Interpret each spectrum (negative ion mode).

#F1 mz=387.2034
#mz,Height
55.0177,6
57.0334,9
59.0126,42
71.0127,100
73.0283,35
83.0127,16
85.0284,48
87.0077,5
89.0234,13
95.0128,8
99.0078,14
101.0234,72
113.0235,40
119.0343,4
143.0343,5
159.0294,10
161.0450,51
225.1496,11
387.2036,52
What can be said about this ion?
Formula candidates: C20H27N4O4- (score 0.60, explains 100%). Top candidate: [M-H]- of C20H28N4O4. If C20H27N4O4-: main product ions: 225.1496 C13H21O3-, 143.0343 C6H7O4-, 119.0343 C4H7O4-. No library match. Energy setting: 27.5.

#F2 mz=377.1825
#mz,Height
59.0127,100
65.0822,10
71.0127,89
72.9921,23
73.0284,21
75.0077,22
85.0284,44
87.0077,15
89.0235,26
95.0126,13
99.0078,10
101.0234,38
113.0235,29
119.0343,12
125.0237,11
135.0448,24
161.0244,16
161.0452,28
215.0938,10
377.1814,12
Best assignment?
Ion C17H29O9-, likely [M-H]- of C17H30O9; structure open. Energy setting: 27.5.

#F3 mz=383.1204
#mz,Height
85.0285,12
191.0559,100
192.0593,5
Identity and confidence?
Possibly a dimer of the ion at 191.0559. Formula candidates: C15H19N4O8- (score 0.35, explains 92%). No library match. Energy setting: 27.5.

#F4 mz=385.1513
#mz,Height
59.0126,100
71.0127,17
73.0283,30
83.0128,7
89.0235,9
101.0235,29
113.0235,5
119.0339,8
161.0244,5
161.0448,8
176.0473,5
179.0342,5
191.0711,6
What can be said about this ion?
Formula candidates: C19H21N4O5- (score 0.33, explains 95%). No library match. Energy setting: 27.5.

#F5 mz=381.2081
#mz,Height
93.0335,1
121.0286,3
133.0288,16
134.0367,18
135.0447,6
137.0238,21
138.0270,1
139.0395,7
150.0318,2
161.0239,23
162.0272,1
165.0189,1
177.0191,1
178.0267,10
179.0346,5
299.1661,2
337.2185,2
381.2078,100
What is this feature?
Best ion formula, uncertain: C24H29O4-. Energy setting: 27.5.
Assigned peaks: 133.0288: C8H5O2- | 134.0367: C8H6O2-• | 135.0447: C8H7O2- | 137.0238: C7H5O3- | 139.0395: C7H7O3- | 161.0239: C9H5O3- | 165.0189: C8H5O4- | 177.0191: C9H5O4- | 178.0267: C9H6O4-• | 179.0346: C9H7O4- | 299.1661: C19H23O3- (loss of C5H6O) | 337.2185: C23H29O2- (loss of CO2) | 381.2078: C24H29O4- (precursor)
Ranked candidates for C24H30O4 [M-H]-: 0.18 C=C1CC23CC(OC(=O)C=Cc4ccc(O)c(O)c4)C1C2(C)CCCC3(C)C | 0.07 CC12CC34CC1C2C3(C)CCC(OC(=O)C=Cc1ccc(O)c(O)c1)C4(C)C | 0.05 C=C1CCC2CC1C(C)(C)CC(OC(=O)C=Cc1ccc(O)c(O)c1)C=C2C | 0.05 C=C1CCCC1(C)C1(C)CC=C(C)C(OC(=O)C=Cc2ccc(O)c(O)c2)C1 | 0.04 C=C1C(OC(=O)C=Cc2ccc(O)c(O)c2)CC23CC1C(C)(C)C2CCC3C | 0.61 other

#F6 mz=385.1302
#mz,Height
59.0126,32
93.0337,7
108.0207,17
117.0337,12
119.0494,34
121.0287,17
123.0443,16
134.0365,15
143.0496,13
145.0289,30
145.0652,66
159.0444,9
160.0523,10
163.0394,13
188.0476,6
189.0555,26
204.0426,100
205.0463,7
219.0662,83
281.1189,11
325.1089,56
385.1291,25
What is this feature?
Losses from the precursor: C2H4O2 to 325.1089. By mass alone: 108.0207 C4H2N3O-. Formula candidates: C14H21N6O5S- (score 0.16, explains 97%). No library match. Energy setting: 27.5.

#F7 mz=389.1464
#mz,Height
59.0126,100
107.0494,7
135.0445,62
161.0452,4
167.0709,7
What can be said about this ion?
Formula candidates: C18H21N4O6- (score 0.55, explains 84%). Top candidate: [M-H]- of C18H22N4O6. If C18H21N4O6-: assigned ions: 167.0709 C9H11O3-, 161.0452 C6H9O5-, 135.0445 C8H7O2-. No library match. Energy setting: 27.5.

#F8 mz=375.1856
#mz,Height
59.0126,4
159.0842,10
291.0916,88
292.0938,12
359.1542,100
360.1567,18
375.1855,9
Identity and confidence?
Formula candidates: C19H27N4O2S- (score 0.67, explains 71%). Top candidate: [M-H]- of C19H28N4O2S. If C19H27N4O2S-: main product ions: 359.1542 C18H23N4O2S-, 291.0916 C13H15N4O2S-. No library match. Energy setting: 27.5.

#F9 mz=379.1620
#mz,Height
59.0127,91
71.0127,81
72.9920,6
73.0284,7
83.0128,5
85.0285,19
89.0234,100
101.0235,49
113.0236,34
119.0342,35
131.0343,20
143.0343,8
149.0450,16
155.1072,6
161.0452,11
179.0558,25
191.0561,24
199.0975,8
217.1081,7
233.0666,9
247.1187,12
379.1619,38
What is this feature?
Formula candidates: C17H23N4O6- (score 0.43, explains 88%). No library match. Energy setting: 27.5.

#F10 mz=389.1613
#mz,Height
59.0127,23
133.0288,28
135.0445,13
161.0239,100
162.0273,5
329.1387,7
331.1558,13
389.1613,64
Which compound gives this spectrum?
Ion C21H25O7-, likely [M-H]- of C21H26O7; structure open. Energy setting: 27.5.
Assigned peaks: 133.0288: C8H5O2- | 135.0445: C8H7O2- | 161.0239: C9H5O3- | 331.1558: C19H23O5- (loss of C2H2O2) | 389.1613: C21H25O7- (precursor)

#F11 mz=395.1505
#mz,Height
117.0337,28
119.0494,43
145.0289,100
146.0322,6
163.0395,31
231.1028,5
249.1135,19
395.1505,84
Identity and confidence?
No formula scored well. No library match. Energy setting: 27.5.

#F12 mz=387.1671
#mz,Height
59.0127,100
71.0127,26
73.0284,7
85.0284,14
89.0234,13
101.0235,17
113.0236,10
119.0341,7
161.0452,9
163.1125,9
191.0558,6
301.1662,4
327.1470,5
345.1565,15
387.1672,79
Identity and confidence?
Losses from the precursor: C2H2O to 345.1565. Formula candidates: C19H23N4O5- (score 0.45, explains 90%). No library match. Energy setting: 27.5.

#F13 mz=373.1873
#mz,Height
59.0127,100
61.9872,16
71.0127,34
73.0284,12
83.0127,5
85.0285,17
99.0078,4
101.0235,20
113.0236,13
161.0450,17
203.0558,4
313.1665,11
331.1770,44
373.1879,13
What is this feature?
The ion is C18H29O8-. Energy setting: 27.5.

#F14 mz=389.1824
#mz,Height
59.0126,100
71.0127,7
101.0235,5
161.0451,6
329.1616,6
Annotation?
Formula candidates: C19H25N4O5- (score 0.08, explains 88%). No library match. Energy setting: 27.5.

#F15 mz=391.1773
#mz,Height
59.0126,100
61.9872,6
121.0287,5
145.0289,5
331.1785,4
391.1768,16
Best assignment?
Formula candidates: C22H23N4O3- (score 0.55, explains 87%). Top candidate: [M-H]- of C22H24N4O3. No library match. Energy setting: 27.5.

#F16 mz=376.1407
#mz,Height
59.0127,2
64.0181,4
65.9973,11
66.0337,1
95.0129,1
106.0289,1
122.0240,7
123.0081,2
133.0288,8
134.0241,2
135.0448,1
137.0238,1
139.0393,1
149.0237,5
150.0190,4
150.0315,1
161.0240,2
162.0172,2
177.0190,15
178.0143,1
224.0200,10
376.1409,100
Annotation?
By mass alone: 150.0315 C6H4N3O2-. No formula scored well. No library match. Energy setting: 27.5.

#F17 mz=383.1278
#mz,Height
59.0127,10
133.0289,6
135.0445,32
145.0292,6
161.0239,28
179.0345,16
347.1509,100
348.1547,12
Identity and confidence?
Losses from the precursor: HCl to 347.1509. Formula candidates: C20H20ClN4O2- (score 0.76, explains 86%). Top candidate: [M-H]- of C20H21ClN4O2. If C20H20ClN4O2-: main product ions: 347.1509 C20H19N4O2-, 179.0345 C4H8ClN4O2-, 161.0239 C4H6ClN4O-. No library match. Energy setting: 27.5.

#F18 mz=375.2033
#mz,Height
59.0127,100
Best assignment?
Formula candidates: C19H27N4O4- (score 0.18, explains 71%). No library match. Energy setting: 27.5.

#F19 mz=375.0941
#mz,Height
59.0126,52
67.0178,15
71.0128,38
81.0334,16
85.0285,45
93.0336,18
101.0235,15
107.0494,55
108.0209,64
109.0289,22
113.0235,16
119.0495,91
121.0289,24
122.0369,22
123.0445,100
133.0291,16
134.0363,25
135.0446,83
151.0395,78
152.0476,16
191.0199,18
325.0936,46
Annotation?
Best ion formula, uncertain: C15H19O11-. Energy setting: 27.5.
Assigned peaks: 107.0494: C7H7O- | 108.0209: C6H4O2-• | 109.0289: C6H5O2- | 119.0495: C8H7O- | 121.0289: C7H5O2- | 122.0369: C7H6O2-• | 123.0445: C7H7O2- | 133.0291: C8H5O2- | 135.0446: C8H7O2- | 151.0395: C8H7O3- | 152.0476: C8H8O3-• | 191.0199: C6H7O7-

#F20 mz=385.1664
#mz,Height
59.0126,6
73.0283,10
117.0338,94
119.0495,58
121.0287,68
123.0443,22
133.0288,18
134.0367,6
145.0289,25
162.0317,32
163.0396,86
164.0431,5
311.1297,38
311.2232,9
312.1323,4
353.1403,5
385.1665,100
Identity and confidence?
Best ion formula, uncertain: C22H25O6-. Energy setting: 27.5.
Assigned peaks: 117.0338: C8H5O- | 119.0495: C8H7O- | 121.0287: C7H5O2- | 123.0443: C7H7O2- | 133.0288: C8H5O2- | 145.0289: C9H5O2- | 162.0317: C9H6O3-• | 163.0396: C9H7O3- | 311.1297: C19H19O4- (loss of C3H6O2) | 353.1403: C21H21O5- (loss of CH4O) | 385.1665: C22H25O6- (precursor)

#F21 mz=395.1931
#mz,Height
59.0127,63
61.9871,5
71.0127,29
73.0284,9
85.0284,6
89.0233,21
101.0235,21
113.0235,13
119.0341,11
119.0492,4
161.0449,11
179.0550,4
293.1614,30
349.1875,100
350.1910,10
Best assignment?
Losses from the precursor: CH2O2 to 349.1875. Formula candidates: C18H27N4O6- (score 0.51, explains 87%). If C18H27N4O6-: main product ions: 349.1875 C17H25N4O4-, 293.1614 C14H21N4O3-, 161.0449 C6H9O5-. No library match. Energy setting: 27.5.

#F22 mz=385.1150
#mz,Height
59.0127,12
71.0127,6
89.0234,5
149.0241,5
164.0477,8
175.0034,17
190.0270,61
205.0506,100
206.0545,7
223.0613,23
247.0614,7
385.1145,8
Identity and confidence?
Ion C17H21O10-, likely [M-H]- of C17H22O10; structure open. Likely class: Cinnamic acids and derivatives. Energy setting: 27.5.
Assigned peaks: 149.0241: C8H5O3- | 190.0270: C10H6O4-• | 205.0506: C11H9O4- | 223.0613: C11H11O5- | 247.0614: C13H11O5- | 385.1145: C17H21O10- (precursor)
Ranked candidates for C17H22O10 [M-H]-: 0.08 Sinapoylhexoside, COc1cc(C=CC(=O)OC2OC(CO)C(O)C(O)C2O)cc(OC)c1O | 0.03 COc1cc(C=CC(=O)OC2C(CO)OC(O)C(O)C2O)cc(OC)c1O | 0.03 COc1cc(C=CC(=O)OC2C(O)OC(CO)C(O)C2O)cc(OC)c1O (in silico) | 0.86 other

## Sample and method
Study organism: Michelia maudiae
Instrument: Q Exactive
Dataset: Reference metabolome of Michelia maudiae, several tissues, redundant spectra removed
